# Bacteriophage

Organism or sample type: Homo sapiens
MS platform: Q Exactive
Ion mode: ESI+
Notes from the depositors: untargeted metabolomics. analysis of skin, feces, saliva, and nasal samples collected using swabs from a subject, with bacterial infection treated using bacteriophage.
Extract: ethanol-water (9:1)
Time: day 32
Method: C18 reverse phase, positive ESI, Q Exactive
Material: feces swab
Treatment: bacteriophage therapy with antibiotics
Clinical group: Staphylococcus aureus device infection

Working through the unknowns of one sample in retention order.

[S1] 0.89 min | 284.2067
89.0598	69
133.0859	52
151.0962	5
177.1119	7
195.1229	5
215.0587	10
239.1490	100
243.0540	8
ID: [M+NH4]+ of C12H26O6; best candidate, uncertain: 3,6,9,12,15-Pentaoxaheptadecan-1-ol, CCOCCOCCOCCOCCOCCO. Likely class: Organooxygen compounds.
Peak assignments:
m/z 89.0598 C4H9O2+ (C8H21NO4 lost)
m/z 133.0859 C6H13O3+ (C6H17NO3 lost)
m/z 151.0962 C6H15O4+ (C6H15NO2 lost)
m/z 195.1229 C8H19O5+ (C4H11NO lost)
m/z 239.1490 C10H23O6+ (C2H7N lost)
Possible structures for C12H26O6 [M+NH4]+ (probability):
0.54 3,6,9,12,15-Pentaoxaheptadecan-1-ol, CCOCCOCCOCCOCCOCCO
0.46 other

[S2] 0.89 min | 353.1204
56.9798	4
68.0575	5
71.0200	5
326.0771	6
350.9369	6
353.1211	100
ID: Tentative composition C13H25N2O5S2+. A better scan would help confirm this.

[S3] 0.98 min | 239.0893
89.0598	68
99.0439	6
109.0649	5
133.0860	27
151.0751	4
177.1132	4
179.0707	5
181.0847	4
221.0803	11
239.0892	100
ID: Ion C10H16NaO5+, likely [M+Na]+ of C10H16O5; structure open. A better scan would help confirm this.
Peak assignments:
m/z 89.0598 C4H9O2+ (C6H7NaO3 lost)
m/z 99.0439 C5H7O2+ (C5H9NaO3 lost)
m/z 109.0649 C7H9O+ (C3H7NaO4 lost)
m/z 133.0860 C6H13O3+ (C4H3NaO2 lost)
m/z 151.0751 C9H11O2+ (CH5NaO3 lost)
m/z 179.0707 C10H11O3+ (H5NaO2 lost)
m/z 239.0892 C10H16NaO5+ (precursor)

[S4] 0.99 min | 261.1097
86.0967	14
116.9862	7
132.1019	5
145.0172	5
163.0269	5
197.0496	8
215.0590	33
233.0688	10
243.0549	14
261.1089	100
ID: By mass alone: 132.1019 C6H14NO2+, 86.0967 C5H12N+. No formula scored well. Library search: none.

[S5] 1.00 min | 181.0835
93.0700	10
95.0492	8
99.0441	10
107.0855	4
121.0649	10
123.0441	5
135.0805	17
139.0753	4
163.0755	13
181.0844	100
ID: Tentative composition C8H14NaO3+. This spectrum alone may not be enough to confirm it.
Peak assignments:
m/z 93.0700 C7H9+ (CH5NaO3 lost)
m/z 95.0492 C6H7O+ (C2H7NaO2 lost)
m/z 99.0441 C5H7O2+ (C3H7NaO lost)
m/z 107.0855 C8H11+ (H3NaO3 lost)
m/z 121.0649 C8H9O+ (H5NaO2 lost)
m/z 139.0753 C8H11O2+ (H3NaO lost)
m/z 181.0844 C8H14NaO3+ (precursor)

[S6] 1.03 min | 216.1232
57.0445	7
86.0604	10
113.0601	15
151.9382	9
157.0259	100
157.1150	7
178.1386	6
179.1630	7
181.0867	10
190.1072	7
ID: Composition C10H18NO4+; not identified further. This ion alone may not settle the call. Much of the strong signal is not assigned to this ion.

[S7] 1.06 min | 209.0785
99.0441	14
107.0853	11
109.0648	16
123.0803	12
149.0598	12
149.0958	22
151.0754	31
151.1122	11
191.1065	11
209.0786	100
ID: Tentative composition C9H14NaO4+.
Peak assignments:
m/z 99.0441 C5H7O2+ (C4H7NaO2 lost)
m/z 107.0853 C8H11+ (CH3NaO4 lost)
m/z 109.0648 C7H9O+ (C2H5NaO3 lost)
m/z 123.0803 C8H11O+ (CH3NaO3 lost)
m/z 149.0598 C9H9O2+ (H5NaO2 lost)
m/z 151.0754 C9H11O2+ (H3NaO2 lost)
m/z 209.0786 C9H14NaO4+ (precursor)

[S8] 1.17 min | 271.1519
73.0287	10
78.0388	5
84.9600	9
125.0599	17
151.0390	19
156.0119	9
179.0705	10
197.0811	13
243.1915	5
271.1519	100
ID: By mass alone: 73.0287 C3H5O2+. No formula scored well. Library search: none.
